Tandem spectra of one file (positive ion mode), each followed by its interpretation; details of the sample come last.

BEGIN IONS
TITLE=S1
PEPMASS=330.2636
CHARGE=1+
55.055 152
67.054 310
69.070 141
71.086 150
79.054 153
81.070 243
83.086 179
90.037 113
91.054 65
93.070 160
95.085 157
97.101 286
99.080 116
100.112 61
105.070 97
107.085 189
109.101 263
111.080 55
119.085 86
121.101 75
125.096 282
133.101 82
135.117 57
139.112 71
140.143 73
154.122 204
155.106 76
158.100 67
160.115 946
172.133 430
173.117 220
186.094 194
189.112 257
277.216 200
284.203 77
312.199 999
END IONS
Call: Ion formula probably C18H36NO4+. (p = 0.84). Eluted at 337 s.
Annotated peaks: 277.216 C18H29O2+ (2 H2O + NH3 lost); 189.112 C9H17O4+; 173.117 C9H17O3+; 172.133 C9H18NO2+; 155.106 C9H15O2+; 154.122 C9H16NO+; 139.112 C9H15O+; 135.117 C10H15+; 133.101 C10H13+; 125.096 C8H13O+; 121.101 C9H13+; 119.085 C9H11+; 111.080 C7H11O+; 109.101 C8H13+; 107.085 C8H11+; 105.070 C8H9+; 99.080 C6H11O+; 97.101 C7H13+; 95.085 C7H11+; 93.070 C7H9+; 91.054 C7H7+; 83.086 C6H11+; 81.070 C6H9+; 79.054 C6H7+; 71.086 C5H11+; 69.070 C5H9+; 67.054 C5H7+; 55.055 C4H7+

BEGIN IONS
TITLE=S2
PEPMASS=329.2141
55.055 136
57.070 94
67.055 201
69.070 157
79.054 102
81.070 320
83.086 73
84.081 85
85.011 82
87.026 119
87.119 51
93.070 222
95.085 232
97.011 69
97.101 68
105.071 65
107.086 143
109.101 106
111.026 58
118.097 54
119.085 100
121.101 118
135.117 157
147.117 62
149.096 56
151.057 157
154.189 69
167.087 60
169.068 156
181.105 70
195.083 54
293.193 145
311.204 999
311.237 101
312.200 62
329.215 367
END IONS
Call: Ion formula probably C18H33O3S+. This scan alone may not settle the call. (p = 0.84). Eluted at 338 s.
Annotated peaks: 329.215 C18H33O3S+ (precursor); 311.204 C18H31O2S+ (H2O lost); 293.193 C18H29OS+ (2 H2O lost); 181.105 C11H17S+; 169.068 C9H13OS+; 151.057 C9H11S+; 149.096 C10H13O+; 147.117 C11H15+; 135.117 C10H15+; 121.101 C9H13+; 119.085 C9H11+; 111.026 C6H7S+; 109.101 C8H13+; 107.086 C8H11+; 105.071 C8H9+; 97.101 C7H13+; 97.011 C5H5S+; 95.085 C7H11+; 93.070 C7H9+; 87.026 C4H7S+; 85.011 C4H5S+; 83.086 C6H11+; 81.070 C6H9+; 79.054 C6H7+; 69.070 C5H9+; 67.055 C5H7+; 57.070 C4H9+; 55.055 C4H7+

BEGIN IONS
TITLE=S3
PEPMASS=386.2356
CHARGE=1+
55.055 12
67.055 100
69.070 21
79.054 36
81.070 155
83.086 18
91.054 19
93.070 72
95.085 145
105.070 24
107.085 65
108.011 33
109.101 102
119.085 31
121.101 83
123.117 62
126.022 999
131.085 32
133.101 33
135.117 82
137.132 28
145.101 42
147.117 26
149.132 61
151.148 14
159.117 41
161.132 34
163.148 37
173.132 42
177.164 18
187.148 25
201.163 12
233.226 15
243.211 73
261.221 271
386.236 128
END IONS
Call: Tentatively the lipid FA 18:3 amide of taurine (C20H35NO4S, [M+H]+). (p = 0.94). Eluted at 346 s.
Annotated peaks: 386.236 C20H36NO4S+ (precursor); 261.221 C18H29O+; 243.211 C18H27+; 173.132 C13H17+; 159.117 C12H15+; 149.132 C11H17+; 145.101 C11H13+; 135.117 C10H15+; 126.022 C2H8NO3S+; 123.117 C9H15+; 121.101 C9H13+; 109.101 C8H13+; 107.085 C8H11+; 95.085 C7H11+; 93.070 C7H9+; 81.070 C6H9+; 67.055 C5H7+

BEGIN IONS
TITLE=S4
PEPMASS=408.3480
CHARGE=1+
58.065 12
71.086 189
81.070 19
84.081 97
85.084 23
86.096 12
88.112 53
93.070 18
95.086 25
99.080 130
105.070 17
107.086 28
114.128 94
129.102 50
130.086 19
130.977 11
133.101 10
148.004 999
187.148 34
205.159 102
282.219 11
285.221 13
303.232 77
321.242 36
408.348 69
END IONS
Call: Small ions: 114.128 C7H16N+, 99.080 C6H11O+, 88.112 C5H14N+, 84.081 C5H10N+, 71.086 C5H11+. No confident formula. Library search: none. Eluted at 346 s.

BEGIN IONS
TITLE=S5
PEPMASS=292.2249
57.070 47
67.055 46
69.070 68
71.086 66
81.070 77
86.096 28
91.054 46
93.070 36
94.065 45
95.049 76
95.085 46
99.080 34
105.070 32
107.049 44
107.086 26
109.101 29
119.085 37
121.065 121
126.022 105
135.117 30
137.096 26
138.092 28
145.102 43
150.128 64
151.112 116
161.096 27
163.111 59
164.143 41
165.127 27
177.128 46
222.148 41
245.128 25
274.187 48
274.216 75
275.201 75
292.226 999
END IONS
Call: Small ions: 165.127 C11H17O+, 163.111 C11H15O+, 109.101 C8H13+, 105.070 C8H9+, 99.080 C6H11O+, 95.085 C7H11+, 91.054 C7H7+, 81.070 C6H9+, 71.086 C5H11+, 69.070 C5H9+, 67.055 C5H7+, 57.070 C4H9+. No confident formula. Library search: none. Eluted at 352 s.

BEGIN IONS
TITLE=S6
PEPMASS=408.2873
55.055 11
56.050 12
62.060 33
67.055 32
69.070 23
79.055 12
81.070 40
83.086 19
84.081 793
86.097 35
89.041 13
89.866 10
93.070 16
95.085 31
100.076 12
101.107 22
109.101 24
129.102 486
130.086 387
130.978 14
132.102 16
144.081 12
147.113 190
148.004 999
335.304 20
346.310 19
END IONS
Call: Ion formula probably C20H43NO5P+. This scan alone may not settle the call. Eluted at 354 s.

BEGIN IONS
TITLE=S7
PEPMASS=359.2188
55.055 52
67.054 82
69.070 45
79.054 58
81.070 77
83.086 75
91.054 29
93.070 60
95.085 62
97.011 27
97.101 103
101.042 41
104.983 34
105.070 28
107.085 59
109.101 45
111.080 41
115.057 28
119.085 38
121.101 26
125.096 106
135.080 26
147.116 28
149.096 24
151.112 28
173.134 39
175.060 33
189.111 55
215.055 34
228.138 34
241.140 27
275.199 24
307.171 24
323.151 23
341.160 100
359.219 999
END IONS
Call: Ion formula probably C20H32NaO4+. (p = 0.84). Eluted at 355 s.
Ranked candidates for C20H32O4 [M+Na]+: Prostaglandin A1, CCCCCC(O)C=CC1C=CC(=O)C1CCCCCCC(=O)O: 28%; something else: 72%
Annotated peaks: 359.219 C20H32NaO4+ (precursor); 275.199 C16H28NaO2+ (C4H4O2 lost); 241.140 C11H22NaO4+; 189.111 C9H17O4+; 151.112 C10H15O+; 149.096 C10H13O+; 147.116 C11H15+; 135.080 C9H11O+; 125.096 C8H13O+; 121.101 C9H13+; 119.085 C9H11+; 111.080 C7H11O+; 109.101 C8H13+; 107.085 C8H11+; 105.070 C8H9+; 97.101 C7H13+; 95.085 C7H11+; 93.070 C7H9+; 91.054 C7H7+; 83.086 C6H11+; 81.070 C6H9+; 79.054 C6H7+; 69.070 C5H9+; 67.054 C5H7+; 55.055 C4H7+

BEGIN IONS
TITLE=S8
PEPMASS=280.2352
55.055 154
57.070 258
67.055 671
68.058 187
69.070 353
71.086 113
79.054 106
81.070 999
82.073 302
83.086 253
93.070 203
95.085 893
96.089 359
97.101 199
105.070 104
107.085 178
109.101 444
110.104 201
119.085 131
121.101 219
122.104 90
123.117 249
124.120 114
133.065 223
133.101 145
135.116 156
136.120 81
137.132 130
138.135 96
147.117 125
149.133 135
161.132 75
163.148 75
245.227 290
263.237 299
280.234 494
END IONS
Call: Ion formula C18H31O2+; adduct and structure open. Likely class: Fatty Acyls. The selected precursor is its M+1 isotope peak. (p = 0.98). Eluted at 356 s.

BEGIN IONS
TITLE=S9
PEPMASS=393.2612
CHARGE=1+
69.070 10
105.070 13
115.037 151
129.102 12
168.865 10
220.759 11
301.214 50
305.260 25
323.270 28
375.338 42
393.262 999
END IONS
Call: Ion formula probably C21H38NaO5+. (p = 0.68). Eluted at 357 s.
Ranked candidates for C21H38O5 [M+Na]+: COC(O)COC1CCC(C(C)(C)C2CCC(C3COCO3)CC2)CC1: 11%; CC(C)(C1CCC(OCC(O)CO)CC1)C1CCC(OCC2CO2)CC1: 4%; something else: 85%
Annotated peaks: 393.262 C21H38NaO5+ (precursor); 301.214 C18H30NaO2+ (C3H8O3 lost); 115.037 C3H8NaO3+; 105.070 C8H9+; 69.070 C5H9+

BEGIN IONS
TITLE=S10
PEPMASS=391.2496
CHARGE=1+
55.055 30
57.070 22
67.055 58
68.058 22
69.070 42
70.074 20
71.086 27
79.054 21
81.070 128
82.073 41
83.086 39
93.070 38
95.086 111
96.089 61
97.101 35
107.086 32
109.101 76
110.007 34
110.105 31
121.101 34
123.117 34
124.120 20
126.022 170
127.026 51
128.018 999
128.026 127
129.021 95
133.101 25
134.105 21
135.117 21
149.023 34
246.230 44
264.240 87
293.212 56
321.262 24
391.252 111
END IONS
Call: Small ions: 109.101 C8H13+, 95.086 C7H11+, 81.070 C6H9+, 67.055 C5H7+. No confident formula. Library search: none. Eluted at 363 s.

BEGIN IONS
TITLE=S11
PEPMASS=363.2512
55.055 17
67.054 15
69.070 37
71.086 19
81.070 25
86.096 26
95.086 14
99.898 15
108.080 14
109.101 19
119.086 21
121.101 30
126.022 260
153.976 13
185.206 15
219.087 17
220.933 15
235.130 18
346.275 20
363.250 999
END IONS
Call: Ion formula probably C20H36NaO4+. This scan alone may not settle the call. Eluted at 367 s.

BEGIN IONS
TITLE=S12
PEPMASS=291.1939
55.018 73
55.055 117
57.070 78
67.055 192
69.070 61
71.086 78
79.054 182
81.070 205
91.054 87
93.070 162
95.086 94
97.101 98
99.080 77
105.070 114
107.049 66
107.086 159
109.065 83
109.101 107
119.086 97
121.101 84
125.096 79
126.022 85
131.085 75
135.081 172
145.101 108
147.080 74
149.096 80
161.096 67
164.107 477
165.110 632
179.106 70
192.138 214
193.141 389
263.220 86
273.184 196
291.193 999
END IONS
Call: Precursor loses H2O to 273.184. Small ions: 149.096 C10H13O+, 145.101 C11H13+, 135.081 C9H11O+, 131.085 C10H11+, 125.096 C8H13O+, 121.101 C9H13+, 119.086 C9H11+, 109.101 C8H13+, 109.065 C7H9O+, 107.086 C8H11+, 107.049 C7H7O+, 105.070 C8H9+, 99.080 C6H11O+, 97.101 C7H13+, 95.086 C7H11+, 93.070 C7H9+, 91.054 C7H7+, 81.070 C6H9+, 79.054 C6H7+, 71.086 C5H11+, 69.070 C5H9+, 67.055 C5H7+, 57.070 C4H9+, 55.055 C4H7+. No confident formula. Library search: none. Eluted at 368 s.

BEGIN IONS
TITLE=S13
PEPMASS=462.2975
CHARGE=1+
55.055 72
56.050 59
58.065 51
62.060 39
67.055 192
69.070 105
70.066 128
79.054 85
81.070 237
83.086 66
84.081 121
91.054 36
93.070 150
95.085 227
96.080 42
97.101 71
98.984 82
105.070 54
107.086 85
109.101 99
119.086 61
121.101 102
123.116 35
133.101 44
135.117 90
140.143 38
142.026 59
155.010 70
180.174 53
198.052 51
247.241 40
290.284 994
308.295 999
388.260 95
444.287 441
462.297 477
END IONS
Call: Likely the lipid LPE O-18:3 (C23H44NO6P, [M+H]+). (p = 0.85). Eluted at 369 s.
Annotated peaks: 462.297 C23H45NO6P+ (precursor); 444.287 C23H43NO5P+ (H2O lost); 388.260 C20H39NO4P+ (C3H6O2 lost); 308.295 C20H38NO+; 290.284 C20H36N+; 198.052 C5H13NO5P+; 180.174 C12H22N+; 155.010 C3H8O5P+; 142.026 C2H9NO4P+; 135.117 C10H15+; 133.101 C10H13+; 121.101 C9H13+; 119.086 C9H11+; 109.101 C8H13+; 107.086 C8H11+; 105.070 C8H9+; 98.984 H4O4P+; 97.101 C7H13+; 96.080 C6H10N+; 95.085 C7H11+; 93.070 C7H9+; 84.081 C5H10N+; 83.086 C6H11+; 81.070 C6H9+; 79.054 C6H7+; 70.066 C4H8N+; 69.070 C5H9+; 67.055 C5H7+; 58.065 C3H8N+; 56.050 C3H6N+; 55.055 C4H7+

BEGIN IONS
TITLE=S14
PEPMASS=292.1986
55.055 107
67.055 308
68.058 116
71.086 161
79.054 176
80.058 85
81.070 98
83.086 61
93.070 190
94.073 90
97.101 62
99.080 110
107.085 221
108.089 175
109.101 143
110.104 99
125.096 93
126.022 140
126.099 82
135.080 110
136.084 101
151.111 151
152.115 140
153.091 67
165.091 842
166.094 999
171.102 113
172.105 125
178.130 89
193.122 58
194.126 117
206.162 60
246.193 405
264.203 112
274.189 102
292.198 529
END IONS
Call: Ion formula C18H27O3+; adduct and structure open. The selected precursor is its M+1 isotope peak. (p = 0.94). Eluted at 375 s.

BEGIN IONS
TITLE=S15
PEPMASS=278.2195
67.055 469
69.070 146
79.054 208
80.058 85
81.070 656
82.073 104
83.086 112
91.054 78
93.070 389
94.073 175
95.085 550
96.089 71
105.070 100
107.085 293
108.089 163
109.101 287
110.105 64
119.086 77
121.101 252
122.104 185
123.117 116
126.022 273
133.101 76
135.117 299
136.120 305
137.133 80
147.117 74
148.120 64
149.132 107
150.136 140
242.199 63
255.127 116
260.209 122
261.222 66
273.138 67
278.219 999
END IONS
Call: Ion formula C18H29O2+; adduct and structure open. The selected precursor is its M+1 isotope peak. (p = 0.98). Eluted at 375 s.

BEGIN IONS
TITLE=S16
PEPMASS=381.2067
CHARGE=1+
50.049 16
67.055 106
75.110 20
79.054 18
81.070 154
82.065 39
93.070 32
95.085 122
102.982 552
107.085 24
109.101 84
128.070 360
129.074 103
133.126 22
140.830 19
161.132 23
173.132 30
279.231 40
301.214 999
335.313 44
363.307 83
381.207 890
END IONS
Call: Small ions: 128.070 C6H10NO2+, 109.101 C8H13+, 95.085 C7H11+, 81.070 C6H9+, 67.055 C5H7+. No confident formula. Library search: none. Eluted at 375 s.

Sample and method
Source given for the study: environmental samples
Instrument: Q Exactive
Preparation in this study: Extraction in 7:3 MeOH:water (bulk) or 9:1 ethanol:water (swabs), Oasis HLB SPE, Vanquish UHPLC Kinetex C18, Q Exactive positive-mode DDA.
Method: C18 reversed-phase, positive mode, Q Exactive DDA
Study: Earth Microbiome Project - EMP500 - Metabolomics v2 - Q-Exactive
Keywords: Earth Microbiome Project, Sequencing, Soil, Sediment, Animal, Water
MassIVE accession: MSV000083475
